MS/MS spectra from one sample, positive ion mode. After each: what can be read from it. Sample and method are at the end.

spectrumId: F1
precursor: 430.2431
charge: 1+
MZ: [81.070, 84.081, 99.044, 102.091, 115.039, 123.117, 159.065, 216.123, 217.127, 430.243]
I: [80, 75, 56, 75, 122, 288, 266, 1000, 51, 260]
label: ["C6H9+", "C5H10N+ tetrahydropyridinium (piperidine type)", "C5H7O2+", "C5H12NO+", "C5H7O3+ (*C(=O)CCC(=O)OC)", "C9H15+", "C7H11O4+ (*CCOC(=O)CCC(=O)OC)", "C10H18NO4+", null, "C21H36NO8+ (precursor)"]
Likely COC(=O)CCC(=O)OCCN1C(C)(C)CC(OC(=O)CCC(=O)OC)CC1(C)C (C21H35NO8, [M+H]+). Class: Carboxylic acids and derivatives. Confidence 0.78. RT 188 s.
Possible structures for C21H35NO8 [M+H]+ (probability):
- COC(=O)CCC(=O)OCCN1C(C)(C)CC(OC(=O)CCC(=O)OC)CC1(C)C 0.78
- not listed 0.22

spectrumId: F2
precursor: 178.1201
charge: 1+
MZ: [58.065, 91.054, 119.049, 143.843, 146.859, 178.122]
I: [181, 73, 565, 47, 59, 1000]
label: ["C3H8N+", "C7H7+ loss of C4H9NO", "C8H7O+ loss of C3H9N", null, null, "C11H16NO+ (precursor)"]
Likely formula C11H15NO ([M+H]+, ion C11H16NO+). Confidence 0.87. RT 203 s.

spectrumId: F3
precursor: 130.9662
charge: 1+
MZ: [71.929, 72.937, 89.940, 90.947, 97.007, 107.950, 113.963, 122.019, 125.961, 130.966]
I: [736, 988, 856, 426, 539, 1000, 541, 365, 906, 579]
Reads as iron adduct ion (FeC2H5NO2+). Confidence 0.97. RT 222 s.

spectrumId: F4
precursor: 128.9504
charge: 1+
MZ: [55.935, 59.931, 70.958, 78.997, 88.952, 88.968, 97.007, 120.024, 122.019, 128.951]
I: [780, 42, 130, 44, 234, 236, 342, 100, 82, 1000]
Likely inorganic or metal-containing ion. Confidence 0.80. RT 241 s.

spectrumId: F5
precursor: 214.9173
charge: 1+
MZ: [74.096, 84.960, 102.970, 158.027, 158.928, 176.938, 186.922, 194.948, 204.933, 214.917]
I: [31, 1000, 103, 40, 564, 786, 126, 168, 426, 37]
Likely inorganic or metal-containing ion. Confidence 0.80. RT 184 s.

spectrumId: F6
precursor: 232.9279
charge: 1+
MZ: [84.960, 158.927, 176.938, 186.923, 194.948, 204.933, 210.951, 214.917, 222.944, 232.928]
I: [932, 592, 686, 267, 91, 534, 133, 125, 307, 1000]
Likely inorganic or metal-containing ion. Confidence 0.80. RT 192 s.

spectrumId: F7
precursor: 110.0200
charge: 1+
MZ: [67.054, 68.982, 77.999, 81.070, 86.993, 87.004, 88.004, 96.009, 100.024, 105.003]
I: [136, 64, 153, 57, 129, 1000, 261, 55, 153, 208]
Reads as magnesium adduct ion (MgC2H4N3O+). Confidence 0.91. RT 230 s.

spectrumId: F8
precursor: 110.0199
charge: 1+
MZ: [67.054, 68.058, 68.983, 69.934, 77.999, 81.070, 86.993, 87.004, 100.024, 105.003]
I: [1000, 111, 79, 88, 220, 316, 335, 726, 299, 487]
Reads as magnesium adduct ion (MgC2H4N3O+). This scan alone may not settle the call. Confidence 0.89. RT 192 s.

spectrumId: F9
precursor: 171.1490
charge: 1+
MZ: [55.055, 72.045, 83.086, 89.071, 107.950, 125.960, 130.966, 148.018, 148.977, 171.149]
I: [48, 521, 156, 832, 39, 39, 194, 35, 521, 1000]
label: ["C4H7+", "C3H6NO+ loss of C6H13N", "C6H11+ loss of C3H8N2O", "C3H9N2O+ loss of C6H10", null, null, null, null, null, "C9H19N2O+ (precursor)"]
Tentatively 3-Cyclohexyl-1,1-dimethylurea, CN(C)C(=O)NC1CCCCC1 (C9H18N2O, [M+H]+). Confidence 0.59. RT 178 s.
Possible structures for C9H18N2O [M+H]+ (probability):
- 3-Cyclohexyl-1,1-dimethylurea, CN(C)C(=O)NC1CCCCC1 0.59
- not listed 0.41

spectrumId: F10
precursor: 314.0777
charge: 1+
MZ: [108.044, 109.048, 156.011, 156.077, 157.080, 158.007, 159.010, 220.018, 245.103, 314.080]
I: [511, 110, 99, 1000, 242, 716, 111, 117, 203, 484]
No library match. No formula scored well. By mass alone: 156.077 C6H10N3O2+, 108.044 C6H6NO+. RT 219 s.

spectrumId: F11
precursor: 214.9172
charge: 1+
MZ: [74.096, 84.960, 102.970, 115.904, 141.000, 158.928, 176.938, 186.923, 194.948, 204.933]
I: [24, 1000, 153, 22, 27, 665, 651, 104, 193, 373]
Likely inorganic or metal-containing ion. Confidence 0.80. RT 215 s.

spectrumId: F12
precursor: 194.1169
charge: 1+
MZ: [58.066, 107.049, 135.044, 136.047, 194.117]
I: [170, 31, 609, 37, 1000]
label: ["C3H8N+", "C7H7O+ loss of C4H9NO", "C8H7O2+ loss of C3H9N", null, "C11H16NO2+ (precursor)"]
Tentatively (4-carboxyphenyl)methyl-trimethylazanium, C[N+](C)(C)Cc1ccc(C(=O)O)cc1 (C11H16NO2, [M]+). Confidence 0.58. RT 223 s.
Possible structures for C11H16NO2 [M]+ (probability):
- (4-carboxyphenyl)methyl-trimethylazanium, C[N+](C)(C)Cc1ccc(C(=O)O)cc1 0.58
- (3-carboxyphenyl)methyl-trimethylazanium, C[N+](C)(C)Cc1cccc(C(=O)O)c1 0.06
- not listed 0.36

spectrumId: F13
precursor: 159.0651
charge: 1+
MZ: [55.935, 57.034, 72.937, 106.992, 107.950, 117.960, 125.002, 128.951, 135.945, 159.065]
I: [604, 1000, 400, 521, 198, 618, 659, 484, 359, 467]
Best ion formula, uncertain: C7H11O4+. This scan alone may not settle the call. Much of the strong signal is not assigned to this ion. RT 209 s.

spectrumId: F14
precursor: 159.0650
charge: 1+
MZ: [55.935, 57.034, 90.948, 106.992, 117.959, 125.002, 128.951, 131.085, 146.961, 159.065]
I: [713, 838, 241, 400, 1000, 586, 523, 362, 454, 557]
Best ion formula, uncertain: C7H11O4+. This scan alone may not settle the call. Much of the strong signal is not assigned to this ion. RT 242 s.

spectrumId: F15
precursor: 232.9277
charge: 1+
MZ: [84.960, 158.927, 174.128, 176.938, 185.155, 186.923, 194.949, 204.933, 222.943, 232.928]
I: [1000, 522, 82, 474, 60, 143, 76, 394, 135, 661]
Likely inorganic or metal-containing ion. Confidence 0.80. RT 239 s.

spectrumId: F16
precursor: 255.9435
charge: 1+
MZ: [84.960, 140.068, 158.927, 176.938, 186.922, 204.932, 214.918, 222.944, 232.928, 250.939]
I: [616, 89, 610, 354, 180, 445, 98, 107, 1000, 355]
Likely inorganic or metal-containing ion. Confidence 0.80. RT 241 s.

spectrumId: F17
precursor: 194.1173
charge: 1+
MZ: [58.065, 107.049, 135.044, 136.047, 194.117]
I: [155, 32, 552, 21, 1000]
label: ["C3H8N+", "C7H7O+ loss of C4H9NO", "C8H7O2+ loss of C3H9N", null, "C11H16NO2+ (precursor)"]
Tentatively (4-carboxyphenyl)methyl-trimethylazanium, C[N+](C)(C)Cc1ccc(C(=O)O)cc1 (C11H16NO2, [M]+). Confidence 0.58. RT 193 s.
Possible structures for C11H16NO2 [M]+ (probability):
- (4-carboxyphenyl)methyl-trimethylazanium, C[N+](C)(C)Cc1ccc(C(=O)O)cc1 0.58
- (3-carboxyphenyl)methyl-trimethylazanium, C[N+](C)(C)Cc1cccc(C(=O)O)c1 0.06
- not listed 0.36

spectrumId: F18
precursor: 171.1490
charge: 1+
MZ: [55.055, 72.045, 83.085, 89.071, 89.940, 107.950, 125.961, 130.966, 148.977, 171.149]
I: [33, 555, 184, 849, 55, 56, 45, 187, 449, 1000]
label: [null, "C3H6NO+ loss of C6H13N", "C6H11+ loss of C3H8N2O", "C3H9N2O+ loss of C6H10", null, null, null, null, null, "C9H19N2O+ (precursor)"]
Tentatively 3-Cyclohexyl-1,1-dimethylurea, CN(C)C(=O)NC1CCCCC1 (C9H18N2O, [M+H]+). Confidence 0.59. RT 208 s.
Possible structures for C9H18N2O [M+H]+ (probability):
- 3-Cyclohexyl-1,1-dimethylurea, CN(C)C(=O)NC1CCCCC1 0.59
- not listed 0.41

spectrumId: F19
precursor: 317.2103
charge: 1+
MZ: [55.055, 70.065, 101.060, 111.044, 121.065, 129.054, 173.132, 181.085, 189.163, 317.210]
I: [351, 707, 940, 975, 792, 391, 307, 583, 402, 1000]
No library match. No formula scored well. By mass alone: 173.132 C13H17+, 129.054 C6H9O3+, 121.065 C8H9O+, 111.044 C6H7O2+, 101.060 C5H9O2+, 70.065 C4H8N+, 55.055 C4H7+. Commonly read as 70.065 (proline immonium), though other structures fit. RT 233 s.

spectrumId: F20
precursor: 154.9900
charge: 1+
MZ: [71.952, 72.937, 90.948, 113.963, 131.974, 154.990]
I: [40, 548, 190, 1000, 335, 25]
Likely inorganic or metal-containing ion. Confidence 0.80. RT 222 s.

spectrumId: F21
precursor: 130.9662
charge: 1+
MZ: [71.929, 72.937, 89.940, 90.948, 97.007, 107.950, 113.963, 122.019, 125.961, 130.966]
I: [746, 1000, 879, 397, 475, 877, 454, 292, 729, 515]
Reads as iron adduct ion (FeC2H5NO2+). Confidence 0.97. RT 183 s.

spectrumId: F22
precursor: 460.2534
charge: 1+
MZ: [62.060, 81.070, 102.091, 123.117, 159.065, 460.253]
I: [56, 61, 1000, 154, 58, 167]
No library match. Ranked ion formulas (unconfirmed): C22H38NO9+ (75% of fragment height). Under C22H38NO9+: peaks explained: 159.065 C7H11O4+, 123.117 C9H15+, 81.070 C6H9+. RT 185 s.

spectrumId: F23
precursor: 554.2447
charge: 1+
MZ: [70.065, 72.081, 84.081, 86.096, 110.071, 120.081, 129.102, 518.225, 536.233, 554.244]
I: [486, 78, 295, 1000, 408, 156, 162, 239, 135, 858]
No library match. Ranked ion formulas (unconfirmed): C24H36N5O10+ (91% of fragment height). Neutral losses: 2 H2O to 518.225. By mass alone: 129.102 C6H13N2O+, 120.081 C8H10N+, 110.071 C5H8N3+, 86.096 C5H12N+, 84.081 C5H10N+, 72.081 C4H10N+, 70.065 C4H8N+. Commonly read as 120.081 (phenylalanine immonium), 110.071 (histidine immonium), 86.096 (leucine or isoleucine immonium), though other structures fit. RT 226 s.

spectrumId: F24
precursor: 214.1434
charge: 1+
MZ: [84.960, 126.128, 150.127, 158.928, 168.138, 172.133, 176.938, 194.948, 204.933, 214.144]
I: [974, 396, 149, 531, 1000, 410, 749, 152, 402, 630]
Likely formula C11H19NO3 ([M+H]+, ion C11H20NO3+). Much of the strong signal is not assigned to this ion. RT 237 s.

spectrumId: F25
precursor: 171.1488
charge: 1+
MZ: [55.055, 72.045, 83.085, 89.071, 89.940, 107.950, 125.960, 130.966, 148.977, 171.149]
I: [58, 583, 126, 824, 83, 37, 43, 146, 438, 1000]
label: ["C4H7+", "C3H6NO+ loss of C6H13N", "C6H11+ loss of C3H8N2O", "C3H9N2O+ loss of C6H10", null, null, null, null, null, "C9H19N2O+ (precursor)"]
Tentatively 3-Cyclohexyl-1,1-dimethylurea, CN(C)C(=O)NC1CCCCC1 (C9H18N2O, [M+H]+). Confidence 0.59. RT 238 s.
Possible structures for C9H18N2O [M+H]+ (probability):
- 3-Cyclohexyl-1,1-dimethylurea, CN(C)C(=O)NC1CCCCC1 0.59
- not listed 0.41

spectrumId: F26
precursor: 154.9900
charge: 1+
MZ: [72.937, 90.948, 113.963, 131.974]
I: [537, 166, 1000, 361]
Likely inorganic or metal-containing ion. Confidence 0.80. RT 190 s.

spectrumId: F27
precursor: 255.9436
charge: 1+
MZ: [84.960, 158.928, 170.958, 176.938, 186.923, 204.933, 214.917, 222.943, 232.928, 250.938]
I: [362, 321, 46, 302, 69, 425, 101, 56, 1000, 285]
Likely inorganic or metal-containing ion. Confidence 0.80. RT 211 s.

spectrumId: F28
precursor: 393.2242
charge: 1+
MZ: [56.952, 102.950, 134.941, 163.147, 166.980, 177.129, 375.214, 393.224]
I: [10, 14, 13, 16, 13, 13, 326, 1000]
label: [null, null, null, "C12H19+", null, null, "C20H32NaO5+ loss of H2O", "C20H34NaO6+ (precursor)"]
Best ion formula, uncertain: C20H34NaO6+. Confidence 0.87. RT 233 s.
Possible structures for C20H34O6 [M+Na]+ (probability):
- Kalmanol, CC1(O)CC2(O)CC(O)C3(O)C(CC(O)C3(C)C)C(C)(O)C3CCC1C32 0.16
- grayanotoxin III, CC1(O)CC23CC(O)C4(O)C(CC(O)C4(C)C)C(C)(O)C2CCC1C3O 0.13
- not listed 0.71

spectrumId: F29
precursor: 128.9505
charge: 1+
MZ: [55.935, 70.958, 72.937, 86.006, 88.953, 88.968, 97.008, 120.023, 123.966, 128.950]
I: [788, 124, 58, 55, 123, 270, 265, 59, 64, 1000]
Likely inorganic or metal-containing ion. Confidence 0.80. RT 191 s.

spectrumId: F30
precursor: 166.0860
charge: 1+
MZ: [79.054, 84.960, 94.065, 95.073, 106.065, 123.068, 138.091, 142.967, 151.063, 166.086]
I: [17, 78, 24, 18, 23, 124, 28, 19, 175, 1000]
label: ["C6H7+ loss of C3H5NO2", null, "C6H8N+ loss of C3H4O2", null, "C7H8N+ loss of C2H4O2", "C7H9NO+•", "C8H12NO+ loss of CO", null, "C8H9NO2+•", "C9H12NO2+ (precursor)"]
Likely formula C9H11NO2 ([M+H]+, ion C9H12NO2+). Confidence 0.77. RT 239 s.

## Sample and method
Source: Mus musculus
MS platform: Q Exactive
Preparation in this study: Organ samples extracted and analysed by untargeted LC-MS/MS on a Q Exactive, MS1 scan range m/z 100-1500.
Sex: female
Project: ABX 3D Mouse Plates 22-28
